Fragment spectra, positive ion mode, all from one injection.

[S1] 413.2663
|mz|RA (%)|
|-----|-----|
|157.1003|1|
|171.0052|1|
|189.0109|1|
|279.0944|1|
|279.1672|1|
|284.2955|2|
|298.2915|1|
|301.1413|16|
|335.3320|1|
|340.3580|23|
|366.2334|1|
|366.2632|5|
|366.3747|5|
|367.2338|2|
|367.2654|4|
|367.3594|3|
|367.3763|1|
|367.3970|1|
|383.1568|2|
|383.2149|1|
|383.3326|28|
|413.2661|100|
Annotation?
Ion formula C24H38NaO4+; adduct and structure open. This scan alone may not settle the call. Elutes at 304 s.

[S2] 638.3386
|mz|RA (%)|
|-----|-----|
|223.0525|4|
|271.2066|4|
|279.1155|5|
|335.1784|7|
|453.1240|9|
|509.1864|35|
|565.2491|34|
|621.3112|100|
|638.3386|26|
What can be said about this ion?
Tentative composition C33H54NO7P2+. Confidence 0.59. Elutes at 290 s.
Annotated peaks: m/z 223.0525 C11H12O3P+; m/z 271.2066 C19H27O+; m/z 453.1240 C21H27O7P2+ loss of C12H27N; m/z 509.1864 C25H35O7P2+ loss of C8H19N; m/z 565.2491 C29H43O7P2+ loss of C4H11N; m/z 621.3112 C33H51O7P2+ loss of NH3; m/z 638.3386 precursor
Possible structures for C33H50O7P2 [M+NH4]+ (probability): CC(C)(C)c1ccc(OP2OCC3(CO2)COP(=O)(Oc2ccc(C(C)(C)C)cc2C(C)(C)C)OC3)c(C(C)(C)C)c1 39%; something else 61%

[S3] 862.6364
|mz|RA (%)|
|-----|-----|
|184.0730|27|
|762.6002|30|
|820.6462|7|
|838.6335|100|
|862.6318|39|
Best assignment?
Tentative composition C50H89NO8P+. Elutes at 426 s.

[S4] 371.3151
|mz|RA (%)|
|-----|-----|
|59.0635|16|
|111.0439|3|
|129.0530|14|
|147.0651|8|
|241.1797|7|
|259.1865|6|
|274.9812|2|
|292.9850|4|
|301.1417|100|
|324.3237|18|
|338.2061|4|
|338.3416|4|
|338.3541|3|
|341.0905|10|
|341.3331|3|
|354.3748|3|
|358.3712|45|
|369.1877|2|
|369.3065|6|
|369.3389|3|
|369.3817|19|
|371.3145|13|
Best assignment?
Ion formula C22H43O4+; adduct and structure open. This scan alone may not settle the call. Some main peaks are unassigned, so the spectrum may be mixed. Elutes at 210 s.

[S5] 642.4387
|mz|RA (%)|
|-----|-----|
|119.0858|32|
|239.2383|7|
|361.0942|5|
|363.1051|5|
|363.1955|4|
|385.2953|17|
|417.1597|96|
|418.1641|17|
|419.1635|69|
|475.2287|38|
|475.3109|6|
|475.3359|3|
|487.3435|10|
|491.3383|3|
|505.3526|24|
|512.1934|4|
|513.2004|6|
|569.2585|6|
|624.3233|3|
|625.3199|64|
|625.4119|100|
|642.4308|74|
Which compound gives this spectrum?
Mass differences fit NH3 to 625.4119. By mass alone: 119.0858 C9H11+. No formula scored well. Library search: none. Elutes at 276 s.

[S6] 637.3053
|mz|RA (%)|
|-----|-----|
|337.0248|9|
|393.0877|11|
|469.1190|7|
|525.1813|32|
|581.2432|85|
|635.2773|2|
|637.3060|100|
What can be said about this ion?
Tentative composition C33H51O8P2+. Another ion of the same compound would help confirm this. Confidence 0.73. Elutes at 160 s.
Annotated peaks: m/z 393.0877 C15H23O8P2+; m/z 469.1190 C21H27O8P2+ loss of C12H24; m/z 525.1813 C25H35O8P2+ loss of C8H16; m/z 581.2432 C29H43O8P2+ loss of C4H8; m/z 637.3060 precursor

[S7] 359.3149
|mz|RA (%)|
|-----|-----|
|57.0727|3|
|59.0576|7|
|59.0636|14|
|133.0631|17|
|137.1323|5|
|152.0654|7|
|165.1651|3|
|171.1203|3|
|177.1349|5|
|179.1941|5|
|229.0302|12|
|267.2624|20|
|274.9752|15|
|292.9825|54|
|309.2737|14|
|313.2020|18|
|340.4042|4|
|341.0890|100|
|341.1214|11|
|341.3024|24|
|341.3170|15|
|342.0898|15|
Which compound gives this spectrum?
Tentative composition C21H43O4+. Elutes at 221 s.

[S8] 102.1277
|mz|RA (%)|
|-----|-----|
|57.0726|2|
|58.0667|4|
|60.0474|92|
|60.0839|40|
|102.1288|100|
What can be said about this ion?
Tentative composition C6H16N+. Elutes at 314 s.

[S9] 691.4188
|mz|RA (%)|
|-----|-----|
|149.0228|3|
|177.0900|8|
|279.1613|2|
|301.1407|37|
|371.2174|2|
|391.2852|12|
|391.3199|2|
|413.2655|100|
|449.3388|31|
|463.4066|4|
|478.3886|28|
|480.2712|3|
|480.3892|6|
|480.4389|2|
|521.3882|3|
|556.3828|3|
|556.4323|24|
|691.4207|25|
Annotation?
Ion C40H60NaO8+, likely [M+Na]+ of C40H60O8; structure open. This scan alone may not settle the call. Confidence 0.71. Elutes at 215 s.
Annotated peaks: m/z 177.0900 C9H14NaO2+; m/z 301.1407 C16H22NaO4+; m/z 391.2852 C24H39O4+; m/z 413.2655 C24H38NaO4+; m/z 691.4207 precursor
Possible structures for C40H60O8 [M+Na]+ (probability): CCC(C)C(=O)c1c(O)c(CC=C(C)C)c(O)c(C(CCCCC(C)C)c2c(O)c(CC=C(C)C)c(O)c(C(O)C(C)CC)c2O)c1O (in silico) 11%; something else 89%

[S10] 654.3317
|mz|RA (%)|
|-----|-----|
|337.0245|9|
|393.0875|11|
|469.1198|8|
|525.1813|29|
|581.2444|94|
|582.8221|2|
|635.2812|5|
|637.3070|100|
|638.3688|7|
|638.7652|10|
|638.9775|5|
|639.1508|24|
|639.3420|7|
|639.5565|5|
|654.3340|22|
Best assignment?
Tentatively CC(C)(C)c1ccc(OP2(=O)OCC3(CO2)COP(=O)(Oc2ccc(C(C)(C)C)cc2C(C)(C)C)OC3)c(C(C)(C)C)c1 (C33H50O8P2, [M+NH4]+). Confidence 0.62. Elutes at 151 s.
Annotated peaks: m/z 393.0875 C15H23O8P2+; m/z 469.1198 C21H27O8P2+ loss of C12H27N; m/z 525.1813 C25H35O8P2+ loss of C8H19N; m/z 581.2444 C29H43O8P2+ loss of C4H11N; m/z 637.3070 C33H51O8P2+ loss of NH3; m/z 654.3340 precursor
Possible structures for C33H50O8P2 [M+NH4]+ (probability): CC(C)(C)c1ccc(OP2(=O)OCC3(CO2)COP(=O)(Oc2ccc(C(C)(C)C)cc2C(C)(C)C)OC3)c(C(C)(C)C)c1 62%; something else 38%

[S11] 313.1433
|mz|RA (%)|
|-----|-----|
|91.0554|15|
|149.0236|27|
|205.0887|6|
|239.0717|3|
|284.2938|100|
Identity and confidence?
Ion formula C19H21O4+; adduct and structure open. Some main peaks are unassigned, so the spectrum may be mixed. Elutes at 204 s.

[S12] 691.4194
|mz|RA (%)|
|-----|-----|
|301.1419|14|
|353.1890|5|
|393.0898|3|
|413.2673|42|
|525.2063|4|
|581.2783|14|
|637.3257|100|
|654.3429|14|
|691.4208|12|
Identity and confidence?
Tentative composition C40H60NaO8+. Some main peaks are unassigned, so the spectrum may be mixed. Elutes at 200 s.

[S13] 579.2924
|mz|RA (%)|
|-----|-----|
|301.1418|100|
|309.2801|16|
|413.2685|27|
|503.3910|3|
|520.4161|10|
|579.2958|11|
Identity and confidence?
Tentative composition C32H44NaO8+. Confidence 0.50. Elutes at 184 s.
Annotated peaks: m/z 309.2801 C20H37O2+; m/z 579.2958 precursor

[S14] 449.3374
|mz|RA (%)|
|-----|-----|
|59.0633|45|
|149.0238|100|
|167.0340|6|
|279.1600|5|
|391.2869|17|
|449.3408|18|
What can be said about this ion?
Tentative composition C26H45N2O4+. Another ion of the same compound would help confirm this. Confidence 0.65. Elutes at 215 s.
Annotated peaks: m/z 149.0238 C8H5O3+; m/z 167.0340 C8H7O4+; m/z 279.1600 C16H23O4+ loss of C10H22N2; m/z 391.2869 C24H39O4+ loss of C2H6N2; m/z 449.3408 precursor

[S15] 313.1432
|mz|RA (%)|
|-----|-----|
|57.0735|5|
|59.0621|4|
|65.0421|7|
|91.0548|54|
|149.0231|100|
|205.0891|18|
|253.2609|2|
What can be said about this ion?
[M+H]+ of C19H20O4; probably Benzyl butyl phthalate, CCCCOC(=O)c1ccccc1C(=O)OCc1ccccc1 or a near isomer. Likely class: Benzene and substituted derivatives. Confidence 0.81. Elutes at 185 s.
Annotated peaks: m/z 91.0548 C7H7+; m/z 149.0231 C8H5O3+ loss of C11H16O
Possible structures for C19H20O4 [M+H]+ (probability): Benzyl butyl phthalate, CCCCOC(=O)c1ccccc1C(=O)OCc1ccccc1 45%; something else 55%

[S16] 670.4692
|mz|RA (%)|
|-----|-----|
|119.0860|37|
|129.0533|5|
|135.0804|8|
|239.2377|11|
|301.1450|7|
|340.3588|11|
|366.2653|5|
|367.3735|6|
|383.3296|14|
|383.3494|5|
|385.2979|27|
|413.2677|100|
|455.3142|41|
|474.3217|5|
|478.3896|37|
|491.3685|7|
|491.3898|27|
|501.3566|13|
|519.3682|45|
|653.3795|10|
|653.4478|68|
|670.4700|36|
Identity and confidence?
Tentative composition C40H64NO7+. Confidence 0.51. Elutes at 305 s.
Annotated peaks: m/z 119.0860 C9H11+; m/z 135.0804 C9H11O+; m/z 239.2377 C16H31O+; m/z 301.1450 C18H21O4+; m/z 340.3588 C22H46NO+; m/z 366.2653 C21H36NO4+; m/z 383.3296 C27H43O+; m/z 413.2677 C26H37O4+; m/z 455.3142 C29H43O4+; m/z 474.3217 C28H44NO5+ loss of C12H20O2; m/z 478.3896 C29H52NO4+ loss of C11H12O3; m/z 491.3685 C37H47+ loss of C3H17NO7; m/z 491.3898 C34H51O2+ loss of C6H13NO5; m/z 501.3566 C31H49O5+ loss of C9H15NO2; m/z 519.3682 C31H51O6+ loss of C9H13NO; m/z 670.4700 precursor

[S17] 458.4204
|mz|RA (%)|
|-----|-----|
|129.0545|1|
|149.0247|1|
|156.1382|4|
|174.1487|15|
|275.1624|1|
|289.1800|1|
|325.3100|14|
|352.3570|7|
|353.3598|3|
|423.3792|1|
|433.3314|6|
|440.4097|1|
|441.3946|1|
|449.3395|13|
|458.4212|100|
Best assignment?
Ion C27H56NO4+, likely [M+H]+ of C27H55NO4; structure open. Likely class: Fatty Acyls. This scan alone may not settle the call. Confidence 0.79. Elutes at 307 s.
Annotated peaks: m/z 156.1382 C9H18NO+; m/z 174.1487 C9H20NO2+; m/z 325.3100 C21H41O2+ loss of C6H15NO2; m/z 352.3570 C23H46NO+ loss of C4H10O3; m/z 440.4097 C27H54NO3+ loss of H2O; m/z 441.3946 C27H53O4+ loss of NH3; m/z 458.4212 precursor

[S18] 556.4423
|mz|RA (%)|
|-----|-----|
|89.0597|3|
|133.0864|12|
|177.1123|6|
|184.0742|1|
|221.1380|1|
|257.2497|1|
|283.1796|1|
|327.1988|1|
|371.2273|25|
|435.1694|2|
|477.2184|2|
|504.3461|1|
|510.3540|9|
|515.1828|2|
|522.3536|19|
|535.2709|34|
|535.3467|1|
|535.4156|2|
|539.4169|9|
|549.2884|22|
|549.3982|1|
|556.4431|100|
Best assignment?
Ion C28H62NO9+, likely [M+NH4]+ of C28H58O9; structure open. Elutes at 102 s.

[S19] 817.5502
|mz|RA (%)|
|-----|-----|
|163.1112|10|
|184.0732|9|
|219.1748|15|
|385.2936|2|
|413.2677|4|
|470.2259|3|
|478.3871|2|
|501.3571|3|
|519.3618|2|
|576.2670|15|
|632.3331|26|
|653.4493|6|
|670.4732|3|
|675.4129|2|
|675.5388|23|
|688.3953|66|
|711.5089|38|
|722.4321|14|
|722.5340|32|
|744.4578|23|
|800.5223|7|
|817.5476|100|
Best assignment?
Tentative composition C48H73N4O7+. This scan alone may not settle the call. Confidence 0.65. Elutes at 305 s.
Annotated peaks: m/z 163.1112 C11H15O+; m/z 219.1748 C15H23O+; m/z 470.2259 C25H32N3O6+; m/z 632.3331 C36H46N3O7+ loss of C12H27N; m/z 688.3953 C40H54N3O7+ loss of C8H19N; m/z 722.5340 C45H72NO6+ loss of C3HN3O; m/z 744.4578 C44H62N3O7+ loss of C4H11N; m/z 800.5223 C48H70N3O7+ loss of NH3; m/z 817.5476 precursor

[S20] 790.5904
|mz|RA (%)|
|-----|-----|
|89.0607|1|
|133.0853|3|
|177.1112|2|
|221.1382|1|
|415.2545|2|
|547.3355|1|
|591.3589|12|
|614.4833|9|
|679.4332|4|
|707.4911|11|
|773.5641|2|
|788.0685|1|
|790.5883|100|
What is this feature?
Tentative composition C39H84NO14+. The call may need more than this one scan. Elutes at 107 s.

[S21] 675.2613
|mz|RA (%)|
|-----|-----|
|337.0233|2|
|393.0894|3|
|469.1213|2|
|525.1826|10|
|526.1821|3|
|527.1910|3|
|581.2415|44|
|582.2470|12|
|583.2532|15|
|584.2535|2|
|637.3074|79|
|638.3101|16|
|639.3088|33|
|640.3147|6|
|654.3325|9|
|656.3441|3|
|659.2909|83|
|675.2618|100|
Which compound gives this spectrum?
Tentative composition C33H50KO8P2+. Some main peaks are unassigned, so the spectrum may be mixed. Elutes at 153 s.

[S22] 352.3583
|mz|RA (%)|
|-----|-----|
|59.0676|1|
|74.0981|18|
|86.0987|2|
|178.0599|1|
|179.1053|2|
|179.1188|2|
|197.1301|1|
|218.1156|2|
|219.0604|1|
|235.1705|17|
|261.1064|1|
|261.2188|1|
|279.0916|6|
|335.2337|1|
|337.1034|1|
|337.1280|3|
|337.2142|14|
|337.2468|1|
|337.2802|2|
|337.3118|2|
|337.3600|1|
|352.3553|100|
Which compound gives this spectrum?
Tentative composition C23H46NO+. This scan alone may not settle the call. Elutes at 307 s.

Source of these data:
This injection: run type: pooled QC
Title: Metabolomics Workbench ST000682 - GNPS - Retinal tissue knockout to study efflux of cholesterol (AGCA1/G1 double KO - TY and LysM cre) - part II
